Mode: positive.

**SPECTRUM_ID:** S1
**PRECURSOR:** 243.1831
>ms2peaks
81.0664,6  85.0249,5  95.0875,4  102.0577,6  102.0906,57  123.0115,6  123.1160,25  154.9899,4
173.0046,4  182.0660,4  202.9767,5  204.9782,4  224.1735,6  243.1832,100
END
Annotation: By mass alone: 123.1160 C9H15+. Retention time: 2.3 min.

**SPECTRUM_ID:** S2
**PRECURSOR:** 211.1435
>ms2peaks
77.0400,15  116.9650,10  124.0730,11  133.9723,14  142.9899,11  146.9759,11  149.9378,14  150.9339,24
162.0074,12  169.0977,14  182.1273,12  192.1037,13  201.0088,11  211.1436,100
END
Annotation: Tentative composition C11H19N2O2+. A better scan would help confirm this. Retention time: 2.7 min.

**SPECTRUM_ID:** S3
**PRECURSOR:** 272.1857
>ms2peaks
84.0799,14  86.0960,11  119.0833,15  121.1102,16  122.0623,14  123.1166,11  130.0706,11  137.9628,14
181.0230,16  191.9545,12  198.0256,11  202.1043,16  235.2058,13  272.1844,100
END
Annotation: Tentative composition C14H26NO4+. A better scan would help confirm this. Retention time: 2.6 min.

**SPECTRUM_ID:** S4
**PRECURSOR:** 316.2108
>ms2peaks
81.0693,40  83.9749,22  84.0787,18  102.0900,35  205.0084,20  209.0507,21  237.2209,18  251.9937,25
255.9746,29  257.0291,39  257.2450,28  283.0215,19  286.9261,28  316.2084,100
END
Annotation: By mass alone: 81.0693 C6H9+. Retention time: 2.3 min.

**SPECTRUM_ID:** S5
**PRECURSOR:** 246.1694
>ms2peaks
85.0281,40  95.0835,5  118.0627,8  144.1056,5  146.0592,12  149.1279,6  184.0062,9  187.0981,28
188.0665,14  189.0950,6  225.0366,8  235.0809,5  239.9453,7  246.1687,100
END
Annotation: The ion is C12H24NO4+. Retention time: 2.4 min.

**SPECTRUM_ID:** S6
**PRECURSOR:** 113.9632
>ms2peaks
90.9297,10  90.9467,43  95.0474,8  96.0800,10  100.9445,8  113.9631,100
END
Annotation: Likely inorganic or metal-containing ion. Confidence 0.65. Retention time: 2.7 min.

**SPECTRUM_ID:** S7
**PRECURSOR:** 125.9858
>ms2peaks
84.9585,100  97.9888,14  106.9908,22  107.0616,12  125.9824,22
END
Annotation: Likely inorganic or metal-containing ion. A better scan would help confirm this. Confidence 0.76. Retention time: 2.5 min.

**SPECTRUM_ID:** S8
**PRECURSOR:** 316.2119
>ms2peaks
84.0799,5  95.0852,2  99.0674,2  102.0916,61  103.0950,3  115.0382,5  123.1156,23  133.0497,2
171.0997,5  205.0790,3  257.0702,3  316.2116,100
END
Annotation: Ion C16H30NO5+, likely [M+H]+ of C16H29NO5; structure open. A better scan would help confirm this. Confidence 0.74. Retention time: 2.5 min.
Fragment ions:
- m/z 316.2116 C16H30NO5+ precursor
- m/z 123.1156 C9H15+
- m/z 115.0382 C5H7O3+
- m/z 102.0916 C5H12NO+
- m/z 84.0799 C5H10N+
Structure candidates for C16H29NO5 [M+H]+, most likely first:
- COC(=O)CCC(=O)OCCN1C(C)(C)CC(O)CC1(C)C 16%
- not listed 84%

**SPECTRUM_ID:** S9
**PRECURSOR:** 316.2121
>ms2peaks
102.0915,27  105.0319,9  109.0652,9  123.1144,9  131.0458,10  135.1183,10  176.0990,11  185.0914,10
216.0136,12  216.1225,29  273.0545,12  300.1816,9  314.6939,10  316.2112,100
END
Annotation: Tentative composition C16H30NO5+. A better scan would help confirm this. Retention time: 2.3 min.

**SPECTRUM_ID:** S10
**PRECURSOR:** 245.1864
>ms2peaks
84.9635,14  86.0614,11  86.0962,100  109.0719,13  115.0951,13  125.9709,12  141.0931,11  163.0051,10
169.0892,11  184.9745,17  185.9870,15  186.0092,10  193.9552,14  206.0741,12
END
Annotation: The ion is C12H25N2O3+. A better scan would help confirm this. Retention time: 2.6 min.

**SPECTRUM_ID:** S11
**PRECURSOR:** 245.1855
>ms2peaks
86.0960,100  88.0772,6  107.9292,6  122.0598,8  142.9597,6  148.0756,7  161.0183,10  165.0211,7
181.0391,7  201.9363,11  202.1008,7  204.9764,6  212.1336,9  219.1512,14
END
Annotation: Ion C12H25N2O3+, likely [M+H]+ of C12H24N2O3; structure open. Likely class: Carboxylic acids and derivatives. Confidence 0.90. Retention time: 2.7 min.
Fragment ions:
- m/z 122.0598 C7H8NO+
- m/z 86.0960 C5H12N+
Structure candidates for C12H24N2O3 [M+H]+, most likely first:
- Leucylleucine, CC(C)CC(N)C(=O)NC(CC(C)C)C(=O)O 10%
- H-Leu-Ile-OH, CCC(C)C(NC(=O)C(N)CC(C)C)C(=O)O 6%
- not listed 84%

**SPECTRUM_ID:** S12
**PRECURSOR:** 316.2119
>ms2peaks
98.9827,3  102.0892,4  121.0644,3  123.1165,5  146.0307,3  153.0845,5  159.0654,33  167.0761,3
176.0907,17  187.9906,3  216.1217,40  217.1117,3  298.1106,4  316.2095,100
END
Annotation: Ion C16H30NO5+, likely [M+H]+ of C16H29NO5; structure open. Confidence 0.75. Retention time: 2.4 min.
Fragment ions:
- m/z 216.1217 C10H18NO4+
- m/z 176.0907 C7H14NO4+
- m/z 159.0654 C7H11O4+
- m/z 123.1165 C9H15+
- m/z 121.0644 C8H9O+
Structure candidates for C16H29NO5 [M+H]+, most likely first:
- C=C(CC(=O)OC)OOCCN1C(C)(C)CC(O)CC1(C)C 14%
- COC(=O)CCC(=O)OCCN1C(C)(C)CC(O)CC1(C)C 13%
- not listed 73%

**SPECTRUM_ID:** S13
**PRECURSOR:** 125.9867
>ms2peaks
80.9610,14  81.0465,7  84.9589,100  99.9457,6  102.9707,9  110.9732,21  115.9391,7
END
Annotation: Likely inorganic or metal-containing ion. Confidence 0.80. Retention time: 2.3 min.

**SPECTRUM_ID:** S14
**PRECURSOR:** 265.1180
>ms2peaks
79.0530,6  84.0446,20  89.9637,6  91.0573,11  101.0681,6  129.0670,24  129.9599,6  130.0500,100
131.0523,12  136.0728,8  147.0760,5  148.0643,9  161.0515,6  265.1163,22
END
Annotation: [M+H]+ of C13H16N2O4; best candidate, uncertain: Phenylacetylglutamine, NC(=O)CCC(NC(=O)Cc1ccccc1)C(=O)O. Likely class: Carboxylic acids and derivatives. A better scan would help confirm this. Confidence 0.52. Retention time: 2.5 min.
Fragment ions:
- m/z 265.1163 C13H17N2O4+ precursor
- m/z 147.0760 C5H11N2O3+
- m/z 130.0500 C5H8NO3+
- m/z 84.0446 C4H6NO+
- m/z 79.0530 C6H7+
Structure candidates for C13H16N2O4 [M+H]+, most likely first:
- Phenylacetylglutamine, NC(=O)CCC(NC(=O)Cc1ccccc1)C(=O)O 52%
- not listed 48%

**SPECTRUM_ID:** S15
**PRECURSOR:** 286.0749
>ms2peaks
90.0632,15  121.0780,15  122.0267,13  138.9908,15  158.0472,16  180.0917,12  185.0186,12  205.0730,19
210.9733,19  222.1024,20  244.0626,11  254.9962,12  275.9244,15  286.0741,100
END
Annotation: Tentative composition C15H13ClN3O+. A better scan would help confirm this. Retention time: 2.8 min.

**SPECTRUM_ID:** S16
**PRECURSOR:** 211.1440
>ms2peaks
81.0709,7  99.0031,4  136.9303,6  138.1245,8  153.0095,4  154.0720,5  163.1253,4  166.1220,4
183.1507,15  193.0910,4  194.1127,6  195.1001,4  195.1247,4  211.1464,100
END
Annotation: Mass differences fit CH3NO to 166.1220. By mass alone: 166.1220 C10H16NO+. Retention time: 2.8 min.

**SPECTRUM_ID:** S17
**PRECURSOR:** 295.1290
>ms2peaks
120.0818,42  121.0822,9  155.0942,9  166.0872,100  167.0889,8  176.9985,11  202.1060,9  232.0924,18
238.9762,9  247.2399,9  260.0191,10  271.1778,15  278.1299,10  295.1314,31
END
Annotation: The ion is C14H19N2O5+. Retention time: 2.3 min.

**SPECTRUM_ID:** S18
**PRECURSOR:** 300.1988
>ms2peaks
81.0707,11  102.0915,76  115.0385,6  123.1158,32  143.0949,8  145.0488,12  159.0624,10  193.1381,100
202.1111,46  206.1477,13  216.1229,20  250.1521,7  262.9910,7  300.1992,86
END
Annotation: By mass alone: 102.0915 C5H12NO+. Retention time: 2.9 min.

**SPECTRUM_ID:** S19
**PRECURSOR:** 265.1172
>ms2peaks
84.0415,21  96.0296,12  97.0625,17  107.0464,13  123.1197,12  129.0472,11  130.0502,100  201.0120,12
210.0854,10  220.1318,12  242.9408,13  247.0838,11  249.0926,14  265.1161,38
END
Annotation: The ion is C13H17N2O4+. A better scan would help confirm this. Retention time: 2.4 min.

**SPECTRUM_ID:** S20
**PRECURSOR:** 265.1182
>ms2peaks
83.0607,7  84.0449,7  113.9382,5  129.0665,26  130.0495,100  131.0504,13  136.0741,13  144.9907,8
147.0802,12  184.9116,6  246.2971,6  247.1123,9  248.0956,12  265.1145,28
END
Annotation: [M+H]+ of C13H16N2O4; best candidate, uncertain: Phenylacetylglutamine, NC(=O)CCC(NC(=O)Cc1ccccc1)C(=O)O. Likely class: Carboxylic acids and derivatives. Confidence 0.56. Retention time: 2.5 min.
Fragment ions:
- m/z 265.1145 C13H17N2O4+ precursor
- m/z 147.0802 C10H11O+
- m/z 130.0495 C5H8NO3+
- m/z 129.0665 C5H9N2O2+
- m/z 84.0449 C4H6NO+
- m/z 83.0607 C4H7N2+
Structure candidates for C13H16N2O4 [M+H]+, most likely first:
- Phenylacetylglutamine, NC(=O)CCC(NC(=O)Cc1ccccc1)C(=O)O 56%
- not listed 44%

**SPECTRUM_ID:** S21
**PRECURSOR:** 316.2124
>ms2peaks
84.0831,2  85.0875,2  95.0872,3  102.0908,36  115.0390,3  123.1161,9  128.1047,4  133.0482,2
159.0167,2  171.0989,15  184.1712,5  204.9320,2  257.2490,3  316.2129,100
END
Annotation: By mass alone: 123.1161 C9H15+, 115.0390 C5H7O3+, 102.0908 C5H12NO+. Retention time: 2.6 min.

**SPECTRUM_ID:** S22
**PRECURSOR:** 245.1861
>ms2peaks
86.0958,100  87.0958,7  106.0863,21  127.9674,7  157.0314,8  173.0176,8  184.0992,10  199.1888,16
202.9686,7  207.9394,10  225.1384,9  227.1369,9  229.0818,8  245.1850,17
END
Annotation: [M+H]+ of C12H24N2O3; a weak lead is Leucylleucine, CC(C)CC(N)C(=O)NC(CC(C)C)C(=O)O or something close to it. Likely class: Carboxylic acids and derivatives. Confidence 0.55. Retention time: 2.7 min.
Fragment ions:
- m/z 245.1850 C12H25N2O3+ precursor
- m/z 106.0863 C4H12NO2+
- m/z 86.0958 C5H12N+
Structure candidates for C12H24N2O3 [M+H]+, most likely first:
- Leucylleucine, CC(C)CC(N)C(=O)NC(CC(C)C)C(=O)O 9%
- H-Leu-Ile-OH, CCC(C)C(NC(=O)C(N)CC(C)C)C(=O)O 5%
- not listed 86%

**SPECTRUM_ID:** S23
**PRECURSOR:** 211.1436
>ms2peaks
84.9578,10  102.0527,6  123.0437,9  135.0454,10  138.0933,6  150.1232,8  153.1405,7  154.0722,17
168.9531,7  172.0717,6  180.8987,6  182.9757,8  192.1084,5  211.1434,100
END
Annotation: The ion is C11H19N2O2+. A better scan would help confirm this. Retention time: 2.8 min.

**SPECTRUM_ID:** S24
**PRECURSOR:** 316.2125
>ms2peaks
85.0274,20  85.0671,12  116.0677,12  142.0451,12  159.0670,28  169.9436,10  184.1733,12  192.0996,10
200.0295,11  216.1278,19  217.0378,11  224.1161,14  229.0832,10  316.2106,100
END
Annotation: Tentative composition C16H30NO5+. A better scan would help confirm this. Retention time: 2.3 min.

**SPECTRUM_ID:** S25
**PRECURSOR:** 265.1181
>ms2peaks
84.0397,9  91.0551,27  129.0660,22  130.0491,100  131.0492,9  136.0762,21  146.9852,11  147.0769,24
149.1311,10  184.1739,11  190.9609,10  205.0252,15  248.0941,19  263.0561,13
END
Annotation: [M+H]+ of C13H16N2O4; best candidate, uncertain: Phenylacetylglutamine, NC(=O)CCC(NC(=O)Cc1ccccc1)C(=O)O. Likely class: Carboxylic acids and derivatives. Confidence 0.56. Retention time: 2.5 min.
Fragment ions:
- m/z 149.1311 C11H17+
- m/z 147.0769 C5H11N2O3+
- m/z 136.0762 C8H10NO+
- m/z 131.0492 C9H7O+
- m/z 130.0491 C5H8NO3+
- m/z 129.0660 C5H9N2O2+
Structure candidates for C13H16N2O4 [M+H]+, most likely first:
- Phenylacetylglutamine, NC(=O)CCC(NC(=O)Cc1ccccc1)C(=O)O 56%
- not listed 44%

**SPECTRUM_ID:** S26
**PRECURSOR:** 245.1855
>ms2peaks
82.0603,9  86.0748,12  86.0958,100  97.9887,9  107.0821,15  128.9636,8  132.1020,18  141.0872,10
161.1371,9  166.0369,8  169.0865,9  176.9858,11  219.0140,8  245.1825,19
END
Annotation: Ion C12H25N2O3+, likely [M+H]+ of C12H24N2O3; structure open. Likely class: Carboxylic acids and derivatives. Confidence 0.90. Retention time: 2.7 min.
Fragment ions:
- m/z 245.1825 C12H25N2O3+ precursor
- m/z 132.1020 C6H14NO2+
- m/z 107.0821 C3H11N2O2+
- m/z 86.0958 C5H12N+
Structure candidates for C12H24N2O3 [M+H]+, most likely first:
- Leucylleucine, CC(C)CC(N)C(=O)NC(CC(C)C)C(=O)O 10%
- H-Leu-Ile-OH, CCC(C)C(NC(=O)C(N)CC(C)C)C(=O)O 7%
- not listed 83%

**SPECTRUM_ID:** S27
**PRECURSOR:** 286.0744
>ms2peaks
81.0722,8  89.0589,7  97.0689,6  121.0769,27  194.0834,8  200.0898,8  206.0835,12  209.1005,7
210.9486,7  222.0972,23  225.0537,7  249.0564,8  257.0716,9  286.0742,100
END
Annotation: Ion C15H13ClN3O+, likely [M+H]+ of C15H12ClN3O; structure open. Retention time: 2.8 min.

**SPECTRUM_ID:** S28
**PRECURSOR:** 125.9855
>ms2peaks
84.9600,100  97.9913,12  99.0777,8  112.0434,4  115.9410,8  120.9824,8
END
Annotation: Probably not a sample metabolite as such: calcium adduct ion, CaC3H4NO2+. Confidence 0.65. Retention time: 2.7 min.

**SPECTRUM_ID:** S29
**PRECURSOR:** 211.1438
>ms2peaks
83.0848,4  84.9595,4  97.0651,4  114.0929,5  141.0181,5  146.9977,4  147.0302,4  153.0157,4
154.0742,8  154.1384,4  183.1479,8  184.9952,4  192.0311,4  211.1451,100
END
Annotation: Mass differences fit CO to 183.1479. By mass alone: 97.0651 C6H9O+, 83.0848 C6H11+. Retention time: 2.8 min.

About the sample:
Source: Homo sapiens
Acquired on: maXis 4G
Preparation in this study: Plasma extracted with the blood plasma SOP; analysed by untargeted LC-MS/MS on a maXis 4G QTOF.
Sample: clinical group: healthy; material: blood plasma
Study: Nobel twin study blood plasma
Keywords: blood, serum, twins, NAFLD, Cirrhosis
